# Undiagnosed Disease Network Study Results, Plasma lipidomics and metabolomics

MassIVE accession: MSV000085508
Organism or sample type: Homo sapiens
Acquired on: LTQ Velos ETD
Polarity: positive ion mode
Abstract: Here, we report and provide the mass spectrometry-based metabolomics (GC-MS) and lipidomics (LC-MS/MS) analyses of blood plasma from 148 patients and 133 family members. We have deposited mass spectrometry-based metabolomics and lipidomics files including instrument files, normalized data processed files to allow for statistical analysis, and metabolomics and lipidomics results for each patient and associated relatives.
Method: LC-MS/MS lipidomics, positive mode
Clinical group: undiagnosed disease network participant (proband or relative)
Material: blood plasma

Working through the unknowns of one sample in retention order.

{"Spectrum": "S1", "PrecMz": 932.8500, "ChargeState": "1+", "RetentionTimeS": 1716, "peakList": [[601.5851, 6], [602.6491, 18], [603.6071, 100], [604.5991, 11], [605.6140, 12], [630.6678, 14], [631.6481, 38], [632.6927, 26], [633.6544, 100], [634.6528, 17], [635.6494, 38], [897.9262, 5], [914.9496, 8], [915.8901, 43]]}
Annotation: Tentative composition C59H112NO6+.

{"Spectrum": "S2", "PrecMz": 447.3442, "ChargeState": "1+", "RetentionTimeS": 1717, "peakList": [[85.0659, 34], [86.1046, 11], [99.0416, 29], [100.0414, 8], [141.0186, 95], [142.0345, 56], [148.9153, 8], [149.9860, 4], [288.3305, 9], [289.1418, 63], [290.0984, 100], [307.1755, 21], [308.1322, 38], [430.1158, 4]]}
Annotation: Tentative composition C28H47O4+. Much of the strong signal is not assigned to this ion.

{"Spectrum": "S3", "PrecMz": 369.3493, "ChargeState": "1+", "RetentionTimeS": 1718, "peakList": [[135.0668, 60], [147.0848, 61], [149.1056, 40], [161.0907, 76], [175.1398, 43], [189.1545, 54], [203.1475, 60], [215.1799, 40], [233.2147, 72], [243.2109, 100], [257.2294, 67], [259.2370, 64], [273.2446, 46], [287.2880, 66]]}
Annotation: Tentative composition C27H45+. Much of the strong signal is not assigned to this ion.

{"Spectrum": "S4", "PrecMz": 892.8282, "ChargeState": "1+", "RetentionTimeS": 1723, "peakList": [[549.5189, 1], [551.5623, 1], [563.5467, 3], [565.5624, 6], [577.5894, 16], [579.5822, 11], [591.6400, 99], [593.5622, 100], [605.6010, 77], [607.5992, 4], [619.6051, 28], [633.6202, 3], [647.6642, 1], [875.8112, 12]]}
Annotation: Composition C56H110NO6+; not identified further. A better scan would help confirm this.

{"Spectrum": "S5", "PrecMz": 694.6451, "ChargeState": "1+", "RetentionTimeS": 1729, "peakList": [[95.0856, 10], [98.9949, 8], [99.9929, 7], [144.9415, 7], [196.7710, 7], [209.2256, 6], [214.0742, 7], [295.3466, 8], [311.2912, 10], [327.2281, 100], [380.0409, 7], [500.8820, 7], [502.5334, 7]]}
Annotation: Tentative composition C47H84NO2+. A better scan would help confirm this. Much of the strong signal is not assigned to this ion.

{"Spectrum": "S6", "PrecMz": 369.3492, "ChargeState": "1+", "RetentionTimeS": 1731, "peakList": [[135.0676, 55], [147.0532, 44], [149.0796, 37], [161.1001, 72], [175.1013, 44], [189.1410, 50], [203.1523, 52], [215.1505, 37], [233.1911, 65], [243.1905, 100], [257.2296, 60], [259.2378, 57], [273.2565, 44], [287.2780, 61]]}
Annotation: Tentative composition C27H45+. A better scan would help confirm this. Much of the strong signal is not assigned to this ion.

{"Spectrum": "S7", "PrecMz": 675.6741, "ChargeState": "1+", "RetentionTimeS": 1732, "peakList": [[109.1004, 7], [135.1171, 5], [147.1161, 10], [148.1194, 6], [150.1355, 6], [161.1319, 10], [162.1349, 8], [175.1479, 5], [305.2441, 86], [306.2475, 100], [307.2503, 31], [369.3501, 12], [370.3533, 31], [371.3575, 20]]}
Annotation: Fragments with one fitting formula: 161.1319 C12H17+, 147.1161 C11H15+, 109.1004 C8H13+. No confident formula. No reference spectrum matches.

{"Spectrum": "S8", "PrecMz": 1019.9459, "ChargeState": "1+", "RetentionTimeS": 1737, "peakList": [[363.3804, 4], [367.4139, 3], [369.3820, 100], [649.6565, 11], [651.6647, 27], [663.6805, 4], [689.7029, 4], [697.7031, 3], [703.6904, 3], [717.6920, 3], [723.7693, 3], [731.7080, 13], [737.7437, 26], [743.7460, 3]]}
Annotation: Tentative composition C72H123O2+. A better scan would help confirm this. Much of the strong signal is not assigned to this ion.

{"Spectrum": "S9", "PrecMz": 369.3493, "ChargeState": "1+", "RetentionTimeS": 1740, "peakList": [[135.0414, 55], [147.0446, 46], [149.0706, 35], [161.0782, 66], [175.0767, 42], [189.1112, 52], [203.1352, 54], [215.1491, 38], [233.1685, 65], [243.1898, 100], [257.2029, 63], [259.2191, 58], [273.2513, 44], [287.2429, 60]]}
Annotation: Tentative composition C27H45+. A better scan would help confirm this. Much of the strong signal is not assigned to this ion.

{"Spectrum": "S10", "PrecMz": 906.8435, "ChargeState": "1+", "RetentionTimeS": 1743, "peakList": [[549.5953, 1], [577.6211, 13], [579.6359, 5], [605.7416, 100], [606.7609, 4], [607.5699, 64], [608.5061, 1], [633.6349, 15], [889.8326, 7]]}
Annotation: Tentative composition C57H112NO6+. A better scan would help confirm this.

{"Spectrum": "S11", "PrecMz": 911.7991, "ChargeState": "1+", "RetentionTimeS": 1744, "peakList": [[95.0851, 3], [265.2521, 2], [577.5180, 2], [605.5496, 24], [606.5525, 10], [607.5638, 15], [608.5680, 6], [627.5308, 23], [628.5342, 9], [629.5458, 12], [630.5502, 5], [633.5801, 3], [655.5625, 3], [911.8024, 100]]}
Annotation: Likely formula C57H108O6 ([M+Na]+, ion C57H108NaO6+). Confidence 0.87.
Annotated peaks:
95.0851 = C7H11+
265.2521 = C18H33O+
577.5180 = C37H69O4+
605.5496 = C39H73O4+
627.5308 = C39H72NaO4+
629.5458 = C39H74NaO4+
633.5801 = C41H77O4+
655.5625 = C41H76NaO4+
911.8024 = C57H108NaO6+ (precursor)

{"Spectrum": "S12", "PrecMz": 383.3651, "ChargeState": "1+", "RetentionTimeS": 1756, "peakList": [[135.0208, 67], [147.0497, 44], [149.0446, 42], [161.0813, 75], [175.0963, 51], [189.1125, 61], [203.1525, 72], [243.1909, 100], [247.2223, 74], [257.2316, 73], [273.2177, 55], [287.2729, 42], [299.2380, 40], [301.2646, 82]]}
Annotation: Composition C28H47+; not identified further. A better scan would help confirm this. Much of the strong signal is not assigned to this ion.

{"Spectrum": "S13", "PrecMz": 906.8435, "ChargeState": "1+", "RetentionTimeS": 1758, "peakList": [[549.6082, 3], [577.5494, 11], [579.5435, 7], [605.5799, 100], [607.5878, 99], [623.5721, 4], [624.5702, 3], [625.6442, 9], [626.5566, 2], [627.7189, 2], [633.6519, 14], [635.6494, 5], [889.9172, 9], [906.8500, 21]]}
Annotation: Tentative composition C57H112NO6+. Confidence 0.64.
Annotated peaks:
633.6519 = C43H85O2+
906.8500 = C57H112NO6+ (precursor)

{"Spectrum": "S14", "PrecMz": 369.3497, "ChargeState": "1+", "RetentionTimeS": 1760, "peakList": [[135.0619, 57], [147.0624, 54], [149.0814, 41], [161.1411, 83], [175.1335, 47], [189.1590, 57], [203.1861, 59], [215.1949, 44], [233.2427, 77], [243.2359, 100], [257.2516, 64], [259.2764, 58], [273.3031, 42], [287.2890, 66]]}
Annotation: Tentative composition C27H45+. A better scan would help confirm this. Much of the strong signal is not assigned to this ion.

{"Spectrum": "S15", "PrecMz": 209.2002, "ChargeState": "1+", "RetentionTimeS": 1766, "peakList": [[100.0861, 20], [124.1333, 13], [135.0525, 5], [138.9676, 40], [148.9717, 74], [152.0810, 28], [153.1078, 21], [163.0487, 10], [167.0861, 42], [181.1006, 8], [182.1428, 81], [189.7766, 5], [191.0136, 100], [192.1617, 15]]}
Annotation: Composition C13H25N2+; not identified further. A better scan would help confirm this. Much of the strong signal is not assigned to this ion.
